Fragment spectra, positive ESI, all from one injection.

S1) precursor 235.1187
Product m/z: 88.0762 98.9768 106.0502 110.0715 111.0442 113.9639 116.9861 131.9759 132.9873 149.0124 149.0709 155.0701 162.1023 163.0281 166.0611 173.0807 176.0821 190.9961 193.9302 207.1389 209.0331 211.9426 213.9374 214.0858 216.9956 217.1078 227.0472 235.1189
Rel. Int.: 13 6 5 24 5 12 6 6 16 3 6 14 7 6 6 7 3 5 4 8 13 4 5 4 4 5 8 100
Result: Tentatively Cyclo(his-pro), O=C1C(Cc2cnc[nH]2)N=C(O)C2CCCN12 (C11H14N4O2, [M+H]+). tR 0.4 min.

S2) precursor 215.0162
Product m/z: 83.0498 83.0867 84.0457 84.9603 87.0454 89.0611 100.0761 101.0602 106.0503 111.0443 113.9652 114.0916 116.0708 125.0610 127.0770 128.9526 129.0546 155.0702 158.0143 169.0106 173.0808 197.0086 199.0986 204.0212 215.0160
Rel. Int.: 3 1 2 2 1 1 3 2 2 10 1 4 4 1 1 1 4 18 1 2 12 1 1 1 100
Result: Tentative composition C6H8NaO7+. This spectrum alone may not be enough to confirm it. tR 0.4 min.

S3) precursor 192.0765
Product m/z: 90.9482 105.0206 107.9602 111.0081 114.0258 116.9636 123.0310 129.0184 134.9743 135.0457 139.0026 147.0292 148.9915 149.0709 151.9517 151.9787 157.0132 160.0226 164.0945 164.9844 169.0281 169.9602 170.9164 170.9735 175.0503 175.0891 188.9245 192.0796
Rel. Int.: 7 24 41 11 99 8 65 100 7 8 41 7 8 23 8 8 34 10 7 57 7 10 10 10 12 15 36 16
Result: Tentative composition C9H10N3O2+. Some main peaks are unassigned, so the spectrum may be mixed. tR 0.4 min.

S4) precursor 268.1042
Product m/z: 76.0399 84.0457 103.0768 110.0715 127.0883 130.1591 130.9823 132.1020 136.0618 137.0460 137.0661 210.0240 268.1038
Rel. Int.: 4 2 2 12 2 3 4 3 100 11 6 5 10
ion: - - - [C5H8N3+] - - - - [C5H6N5+ protonated adenine] [C5H5N4O+] - - [C10H14N5O4+ precursor]
Result: Likely Adenosine, Nc1ncnc2c1ncn2C1OC(CO)C(O)C1O (C10H13N5O4, [M+H]+). Class: Purine nucleosides. Confidence 0.89. tR 0.4 min.
Candidates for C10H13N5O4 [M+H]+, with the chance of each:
- Adenosine, Nc1ncnc2c1ncn2C1OC(CO)C(O)C1O, p=0.89
- other, p=0.11

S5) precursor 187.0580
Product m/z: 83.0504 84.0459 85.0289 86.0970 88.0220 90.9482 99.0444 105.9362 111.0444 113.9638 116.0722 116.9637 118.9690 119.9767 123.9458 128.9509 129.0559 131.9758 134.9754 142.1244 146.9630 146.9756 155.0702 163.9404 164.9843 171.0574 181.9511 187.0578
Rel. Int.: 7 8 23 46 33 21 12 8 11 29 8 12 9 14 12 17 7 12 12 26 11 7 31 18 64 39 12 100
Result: No formula scored well. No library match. tR 0.5 min.

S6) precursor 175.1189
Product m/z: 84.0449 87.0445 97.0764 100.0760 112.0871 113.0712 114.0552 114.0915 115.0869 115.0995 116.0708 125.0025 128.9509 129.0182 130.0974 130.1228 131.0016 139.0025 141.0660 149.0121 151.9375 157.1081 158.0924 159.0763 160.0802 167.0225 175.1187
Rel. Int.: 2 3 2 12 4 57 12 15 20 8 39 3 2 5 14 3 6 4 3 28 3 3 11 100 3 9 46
ion: - - - [C5H10NO+] - [C5H9N2O+] [C5H8NO2+] - [C5H11N2O+] - [C5H10NO2+] - - - [C5H12N3O+] - - - - - - - [C6H12N3O2+] - - - [C6H15N4O2+ precursor]
Result: The ion is C6H15N4O2+. Confidence 0.92. tR 0.5 min.

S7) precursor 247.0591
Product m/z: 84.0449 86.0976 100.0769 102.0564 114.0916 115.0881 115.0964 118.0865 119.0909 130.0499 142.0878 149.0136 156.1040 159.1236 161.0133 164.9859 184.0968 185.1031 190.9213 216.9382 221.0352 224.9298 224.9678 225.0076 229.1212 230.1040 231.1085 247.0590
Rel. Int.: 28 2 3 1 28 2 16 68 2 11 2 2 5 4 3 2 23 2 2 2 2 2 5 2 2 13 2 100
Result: Tentative composition C9H12KN4O2+. This ion alone may not settle the call. tR 0.5 min.

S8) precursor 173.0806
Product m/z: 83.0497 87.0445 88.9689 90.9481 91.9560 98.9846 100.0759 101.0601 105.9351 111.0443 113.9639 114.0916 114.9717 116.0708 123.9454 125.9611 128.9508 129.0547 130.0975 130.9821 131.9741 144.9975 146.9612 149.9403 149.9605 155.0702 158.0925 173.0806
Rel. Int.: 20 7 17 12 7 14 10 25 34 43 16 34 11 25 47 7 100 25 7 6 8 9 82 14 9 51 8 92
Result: The ion is C8H13O4+. A better scan would help confirm this. Some main peaks are unassigned, so the spectrum may be mixed. tR 0.5 min.

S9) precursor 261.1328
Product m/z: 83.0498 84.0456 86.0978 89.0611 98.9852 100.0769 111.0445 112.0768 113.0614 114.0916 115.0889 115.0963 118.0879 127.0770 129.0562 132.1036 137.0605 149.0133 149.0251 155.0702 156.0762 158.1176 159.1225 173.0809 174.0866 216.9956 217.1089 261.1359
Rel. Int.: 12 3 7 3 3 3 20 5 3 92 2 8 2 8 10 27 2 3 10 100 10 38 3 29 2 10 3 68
ion: [C5H7O+] - - - - - [C6H7O2+] [C6H10NO+] - [C6H12NO+] - - - - - - - - - - - - - - - - - [C13H17N4O2+ precursor]
Result: Tentative composition C13H17N4O2+. May be an in-source fragment. Confidence 0.89. tR 0.5 min.

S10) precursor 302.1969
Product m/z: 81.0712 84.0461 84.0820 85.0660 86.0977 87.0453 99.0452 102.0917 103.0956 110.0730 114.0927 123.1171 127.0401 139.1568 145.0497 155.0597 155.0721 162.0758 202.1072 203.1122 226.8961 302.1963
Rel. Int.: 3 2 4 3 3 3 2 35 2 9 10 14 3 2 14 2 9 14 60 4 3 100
ion: - - [C5H10N+] [C5H9O+] - [C4H7O2+] - [C5H12NO+] - - - [C9H15+] [C6H7O3+] - [C6H9O4+] - - [C6H12NO4+] [C9H16NO4+] - - [C15H28NO5+ precursor]
Result: Tentatively CC1(C)CC(O)CC(C)(C)N1CCOC(=O)CCC(=O)O (C15H27NO5, [M+H]+). Confidence 0.51. tR 0.6 min.
Candidates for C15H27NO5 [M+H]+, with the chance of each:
- CC1(C)CC(O)CC(C)(C)N1CCOC(=O)CCC(=O)O, p=0.51
- other, p=0.49

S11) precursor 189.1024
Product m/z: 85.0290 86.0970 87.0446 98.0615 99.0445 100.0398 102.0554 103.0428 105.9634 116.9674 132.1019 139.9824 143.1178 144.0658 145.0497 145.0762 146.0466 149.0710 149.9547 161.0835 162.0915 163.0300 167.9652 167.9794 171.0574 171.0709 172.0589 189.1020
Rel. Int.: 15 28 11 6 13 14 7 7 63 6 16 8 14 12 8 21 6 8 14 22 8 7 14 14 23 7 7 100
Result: Likely formula C11H12N2O ([M+H]+, ion C11H13N2O+). Some main peaks are unassigned, so the spectrum may be mixed. tR 0.6 min.

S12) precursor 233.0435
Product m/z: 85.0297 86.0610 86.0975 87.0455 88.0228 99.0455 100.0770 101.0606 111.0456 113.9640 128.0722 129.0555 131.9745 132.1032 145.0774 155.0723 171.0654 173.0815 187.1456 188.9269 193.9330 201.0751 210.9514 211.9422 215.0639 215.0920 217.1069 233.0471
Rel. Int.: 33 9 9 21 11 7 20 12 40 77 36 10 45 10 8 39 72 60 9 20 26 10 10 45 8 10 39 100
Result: By mass alone: 129.0555 C6H9O3+, 86.0610 C4H8NO+. No formula scored well. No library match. tR 0.6 min.

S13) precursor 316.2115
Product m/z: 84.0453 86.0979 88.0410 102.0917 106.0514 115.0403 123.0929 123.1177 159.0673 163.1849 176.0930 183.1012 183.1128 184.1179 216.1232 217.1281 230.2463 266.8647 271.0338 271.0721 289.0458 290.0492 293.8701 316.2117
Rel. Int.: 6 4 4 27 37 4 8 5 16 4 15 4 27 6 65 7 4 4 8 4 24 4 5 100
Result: Tentative composition C16H30NO5+. tR 0.6 min.

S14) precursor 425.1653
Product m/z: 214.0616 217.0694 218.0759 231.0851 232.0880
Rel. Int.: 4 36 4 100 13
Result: Tentative formulas, best first: C22H25N4O3S+ (score 0.09, explains 100%). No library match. tR 0.6 min.

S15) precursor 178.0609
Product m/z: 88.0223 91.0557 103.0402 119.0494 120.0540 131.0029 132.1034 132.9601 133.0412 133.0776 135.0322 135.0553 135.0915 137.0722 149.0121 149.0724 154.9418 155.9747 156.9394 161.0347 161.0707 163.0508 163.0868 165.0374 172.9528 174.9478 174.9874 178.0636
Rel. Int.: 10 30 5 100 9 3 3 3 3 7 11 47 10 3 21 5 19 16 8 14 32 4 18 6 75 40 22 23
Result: The ion is C8H8N3O2+. tR 0.7 min.

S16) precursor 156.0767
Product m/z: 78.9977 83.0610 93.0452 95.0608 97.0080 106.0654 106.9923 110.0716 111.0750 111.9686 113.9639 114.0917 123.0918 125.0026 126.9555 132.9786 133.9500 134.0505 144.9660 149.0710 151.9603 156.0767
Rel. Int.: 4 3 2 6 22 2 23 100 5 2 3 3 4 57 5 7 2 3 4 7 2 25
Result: Best structure, with high confidence: histidine, NC(Cc1c[nH]cn1)C(=O)O (C6H9N3O2, [M+H]+). tR 0.7 min.

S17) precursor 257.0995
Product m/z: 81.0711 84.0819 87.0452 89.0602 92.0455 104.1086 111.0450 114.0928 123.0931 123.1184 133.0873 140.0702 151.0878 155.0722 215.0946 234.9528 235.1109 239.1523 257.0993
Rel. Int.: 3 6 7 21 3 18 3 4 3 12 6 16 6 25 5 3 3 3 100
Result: By mass alone: 89.0602 C4H9O2+, 87.0452 C4H7O2+, 81.0711 C6H9+. Possible markers: 89.0602 (polyethylene glycol unit). No formula scored well. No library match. tR 0.7 min.

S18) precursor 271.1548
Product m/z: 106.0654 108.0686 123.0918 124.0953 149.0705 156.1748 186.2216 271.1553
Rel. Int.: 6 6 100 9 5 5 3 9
ion: [C7H8N+] - [C7H11N2+] - [C8H9N2O+] - - [C15H19N4O+ precursor]
Result: Tentative composition C15H19N4O+. Confidence 0.70. tR 0.7 min.
Candidates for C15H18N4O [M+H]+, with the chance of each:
- 1,3-bis(5-amino-2-methylphenyl)urea, Cc1ccc(N)cc1NC(=O)Nc1cc(N)ccc1C, p=0.45
- 1,3-bis(3-amino-4-methylphenyl)urea, Cc1ccc(NC(=O)Nc2ccc(C)c(N)c2)cc1N, p=0.05
- 1,3-bis(3-amino-2-methylphenyl)urea, Cc1c(N)cccc1NC(=O)Nc1cccc(N)c1C, p=0.03
- other, p=0.47

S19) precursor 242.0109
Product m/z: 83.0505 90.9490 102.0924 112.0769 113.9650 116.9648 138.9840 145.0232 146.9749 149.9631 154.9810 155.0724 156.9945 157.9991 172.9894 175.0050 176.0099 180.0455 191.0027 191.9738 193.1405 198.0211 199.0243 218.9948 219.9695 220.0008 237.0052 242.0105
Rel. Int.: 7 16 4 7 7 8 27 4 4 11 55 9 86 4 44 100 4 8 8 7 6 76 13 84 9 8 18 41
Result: Reads as iron adduct ion (FeC8H12NO4+). Confidence 0.91. tR 0.8 min.

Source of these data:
Source: Homo sapiens
MS platform: Q Exactive
Study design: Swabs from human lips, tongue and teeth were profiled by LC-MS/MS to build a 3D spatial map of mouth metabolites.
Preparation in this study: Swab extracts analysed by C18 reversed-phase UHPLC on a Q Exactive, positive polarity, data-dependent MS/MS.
Material: mouth swab
Method: C18 RP-UHPLC, Q Exactive, positive mode
Dataset: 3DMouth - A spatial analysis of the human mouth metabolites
